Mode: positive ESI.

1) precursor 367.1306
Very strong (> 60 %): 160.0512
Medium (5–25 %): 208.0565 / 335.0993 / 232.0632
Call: Tentatively COC(=O)C(NC(=O)Cc1ccccc1)C1NC(C(=O)O)C(C)(C)S1 (C17H22N2O5S, [M+H]+). This scan alone may not settle the call. Confidence 0.64. RT 2.6 min.
Possible structures for C17H22N2O5S [M+H]+ (probability): COC(=O)C(NC(=O)Cc1ccccc1)C1NC(C(=O)O)C(C)(C)S1 (0.64) | other (0.36)
Peak formulas, by exact mass: 232.0632 = C9H14NO4S+

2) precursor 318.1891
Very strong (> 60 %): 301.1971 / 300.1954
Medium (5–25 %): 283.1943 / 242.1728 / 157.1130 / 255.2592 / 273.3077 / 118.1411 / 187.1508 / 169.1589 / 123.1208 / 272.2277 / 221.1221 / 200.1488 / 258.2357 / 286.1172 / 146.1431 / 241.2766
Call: Tentative composition C15H28NO6+. This scan alone may not settle the call. Much of the strong signal is not assigned to this ion. RT 2.6 min.

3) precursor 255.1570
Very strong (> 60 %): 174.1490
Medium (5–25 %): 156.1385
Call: Tentative composition C14H23O4+. This scan alone may not settle the call. Much of the strong signal is not assigned to this ion. RT 2.7 min.

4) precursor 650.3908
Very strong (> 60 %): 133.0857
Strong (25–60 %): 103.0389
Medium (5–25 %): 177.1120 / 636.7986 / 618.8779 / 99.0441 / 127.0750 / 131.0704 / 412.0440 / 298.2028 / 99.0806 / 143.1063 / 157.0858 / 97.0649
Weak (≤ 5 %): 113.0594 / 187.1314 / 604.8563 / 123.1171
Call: Tentative composition C35H56NO10+. Confidence 0.53. RT 2.7 min.
Possible structures (probability): CCC1CCCC(ON(C)C)C(C)C(=O)C2=CC3C4CC(OC5OC(C)C(OC)C(OC)C5OC)CC4C4OC4C3C2CC(=O)O1 as [M+H]+ (0.15) | CCC1CCCC(O)C(C)C(=O)C2=CC3C4CC(OC5OC(C)C(OC)C(OC)C5OC)CC4C4C(=O)CC4C3C2CC(=O)O1 as [M+NH4]+ (0.03) | other (0.82)
Peak formulas, by exact mass: 97.0649 = C6H9O+ | 99.0441 = C5H7O2+ | 99.0806 = C6H11O+ | 103.0389 = C4H7O3+ | 113.0594 = C6H9O2+ | 123.1171 = C9H15+ | 127.0750 = C7H11O2+ | 131.0704 = C6H11O3+ | 143.1063 = C8H15O2+ | 157.0858 = C8H13O3+ | 187.1314 = C10H19O3+ | 298.2028 = C16H28NO4+

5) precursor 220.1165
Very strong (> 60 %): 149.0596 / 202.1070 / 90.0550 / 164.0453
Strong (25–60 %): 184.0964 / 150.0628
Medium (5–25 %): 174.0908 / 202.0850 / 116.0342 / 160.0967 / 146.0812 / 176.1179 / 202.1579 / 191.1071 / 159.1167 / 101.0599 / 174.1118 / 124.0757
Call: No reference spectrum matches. No formula scored well. Losses from the precursor: H2O to 202.1070, 2 H2O to 184.0964. By mass alone: 159.1167 C12H15+, 146.0812 C6H12NO3+, 116.0342 C4H6NO3+, 90.0550 C3H8NO2+. RT 2.7 min.

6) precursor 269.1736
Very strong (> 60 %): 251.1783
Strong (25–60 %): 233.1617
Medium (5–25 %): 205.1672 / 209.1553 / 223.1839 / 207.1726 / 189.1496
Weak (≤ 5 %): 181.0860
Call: Composition C15H25O4+; not identified further. This scan alone may not settle the call. Much of the strong signal is not assigned to this ion. RT 2.7 min.

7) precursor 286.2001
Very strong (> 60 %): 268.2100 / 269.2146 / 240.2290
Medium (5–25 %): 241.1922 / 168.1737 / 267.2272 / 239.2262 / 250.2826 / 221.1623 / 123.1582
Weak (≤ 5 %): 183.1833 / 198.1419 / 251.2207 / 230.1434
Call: Tentative composition C15H28NO4+. This scan alone may not settle the call. Much of the strong signal is not assigned to this ion. RT 2.8 min.

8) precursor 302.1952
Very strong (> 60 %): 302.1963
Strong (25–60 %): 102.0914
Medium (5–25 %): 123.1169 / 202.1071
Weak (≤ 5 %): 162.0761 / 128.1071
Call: [M+H]+ of C15H27NO5; a weak lead is CC1(C)CC(OC(=O)CCC(=O)O)CC(C)(C)N1CCO or something close to it. Confidence 0.51. RT 2.8 min.
Possible structures for C15H27NO5 [M+H]+ (probability): CC1(C)CC(O)CC(C)(C)N1CCOC(=O)CCC(=O)O (0.30) | CC1(C)CC(OC(=O)CCC(=O)O)CC(C)(C)N1CCO (0.30) | other (0.40)
Peak formulas, by exact mass: 102.0914 = C5H12NO+ | 123.1169 = C9H15+ | 128.1071 = C7H14NO+ | 162.0761 = C6H12NO4+ | 202.1071 = C9H16NO4+ | 302.1963 = C15H28NO5+ (precursor)

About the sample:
Source: Homo sapiens
Instrument: LTQ Orbitrap Velos
Study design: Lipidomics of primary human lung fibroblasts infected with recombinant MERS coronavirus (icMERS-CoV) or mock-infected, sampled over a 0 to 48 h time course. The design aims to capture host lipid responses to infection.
Treatment: icMERS-CoV infection
Time: 48 h
Method: lipidomics LC-MS/MS, HSST3 column, positive mode
Material: primary lung fibroblasts
Study: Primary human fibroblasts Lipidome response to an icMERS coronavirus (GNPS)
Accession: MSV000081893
